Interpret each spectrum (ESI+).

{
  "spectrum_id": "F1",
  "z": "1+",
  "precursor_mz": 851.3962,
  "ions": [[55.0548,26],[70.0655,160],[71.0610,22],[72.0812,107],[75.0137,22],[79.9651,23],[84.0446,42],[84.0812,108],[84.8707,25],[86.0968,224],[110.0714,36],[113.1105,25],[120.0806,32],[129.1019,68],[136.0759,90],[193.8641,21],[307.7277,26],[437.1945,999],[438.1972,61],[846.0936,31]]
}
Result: Small ions: 136.0759 C8H10NO+, 86.0968 C5H12N+, 84.0812 C5H10N+, 72.0812 C4H10N+, 70.0655 C4H8N+. Retention time: 5.5 min.

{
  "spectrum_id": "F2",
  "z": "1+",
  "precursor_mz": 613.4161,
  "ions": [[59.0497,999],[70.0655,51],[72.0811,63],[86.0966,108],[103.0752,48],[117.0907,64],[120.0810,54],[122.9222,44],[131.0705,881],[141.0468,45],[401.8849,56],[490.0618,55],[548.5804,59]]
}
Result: Small ions: 131.0705 C6H11O3+, 120.0810 C8H10N+, 86.0966 C5H12N+, 72.0811 C4H10N+, 70.0655 C4H8N+, 59.0497 C3H7O+. Retention time: 5.2 min.

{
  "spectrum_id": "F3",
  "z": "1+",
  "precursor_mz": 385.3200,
  "ions": [[70.0654,91,"C4H8N+"],[75.9641,52],[112.0874,75,"C5H10N3+"],[115.0870,101,"C5H11N2O+"],[116.0708,127,"C5H10NO2+"],[158.0927,523,"C6H12N3O2+"],[163.8188,60],[175.1194,139,"C6H15N4O2+"],[385.3186,999,"C20H41N4O3+ (precursor)"]]
}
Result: [M+H]+ of C20H40N4O3; a weak lead is C14:0 N-Acyl Arginine, CCCCCCCCCCCCCC(=O)NC(CCCN=C(N)N)C(=O)O or something close to it. Estimated probability 0.56. Retention time: 5.4 min.

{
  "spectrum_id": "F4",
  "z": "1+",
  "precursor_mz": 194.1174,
  "ions": [[58.0656,166,"C3H8N+"],[58.9609,16],[107.0491,13],[111.9684,54],[129.9785,12],[135.0441,533,"C8H7O2+ loss of C3H9N"],[148.9770,15],[170.9140,13],[188.9247,93],[189.0435,12],[194.1178,999,"C11H16NO2+ (precursor)"]]
}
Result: [M]+ of C11H16NO2; best candidate, uncertain: (4-carboxyphenyl)methyl-trimethylazanium, C[N+](C)(C)Cc1ccc(C(=O)O)cc1. This scan alone may not settle the call. Estimated probability 0.62. Retention time: 5.3 min.
Structure candidates for C11H16NO2 [M]+, most likely first: (4-carboxyphenyl)methyl-trimethylazanium, C[N+](C)(C)Cc1ccc(C(=O)O)cc1: 0.62; (3-carboxyphenyl)methyl-trimethylazanium, C[N+](C)(C)Cc1cccc(C(=O)O)c1: 0.03; something else: 0.35

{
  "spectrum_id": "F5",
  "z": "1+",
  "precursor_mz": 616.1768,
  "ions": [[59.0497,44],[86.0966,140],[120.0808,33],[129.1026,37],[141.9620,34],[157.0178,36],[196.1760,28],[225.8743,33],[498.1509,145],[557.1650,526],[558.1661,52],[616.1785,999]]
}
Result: Small ions: 129.1026 C6H13N2O+, 120.0808 C8H10N+, 86.0966 C5H12N+, 59.0497 C3H7O+. Retention time: 5.3 min.

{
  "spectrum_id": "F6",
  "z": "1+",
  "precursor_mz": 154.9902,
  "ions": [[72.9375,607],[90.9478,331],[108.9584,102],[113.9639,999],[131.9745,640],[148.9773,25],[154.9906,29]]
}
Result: Likely inorganic or metal-containing ion. Estimated probability 0.80. Retention time: 5.5 min.

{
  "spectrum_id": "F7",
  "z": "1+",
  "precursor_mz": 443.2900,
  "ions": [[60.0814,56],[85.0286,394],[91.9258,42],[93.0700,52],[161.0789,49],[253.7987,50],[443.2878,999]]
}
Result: Small ions: 93.0700 C7H9+, 85.0286 C4H5O2+, 60.0814 C3H10N+. Formula candidates: C26H39N2O4+ 0.25. Retention time: 5.3 min.

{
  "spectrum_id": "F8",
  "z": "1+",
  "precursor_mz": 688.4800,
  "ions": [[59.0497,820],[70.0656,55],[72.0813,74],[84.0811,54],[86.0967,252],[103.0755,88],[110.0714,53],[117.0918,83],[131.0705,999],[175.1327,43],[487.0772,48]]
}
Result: Small ions: 131.0705 C6H11O3+, 117.0918 C6H13O2+, 110.0714 C5H8N3+, 103.0755 C5H11O2+, 86.0967 C5H12N+, 84.0811 C5H10N+, 72.0813 C4H10N+, 70.0656 C4H8N+, 59.0497 C3H7O+. Formula candidates: C40H66NO8+ 0.37. Retention time: 5.5 min.

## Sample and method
Source: Mus musculus
Mass spectrometer: Q Exactive
Study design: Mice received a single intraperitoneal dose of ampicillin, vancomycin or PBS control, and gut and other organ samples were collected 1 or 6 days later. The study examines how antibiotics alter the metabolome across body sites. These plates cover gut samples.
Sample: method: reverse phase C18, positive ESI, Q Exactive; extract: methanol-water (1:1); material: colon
Project: ABX 3D Mouse Plates 1-16
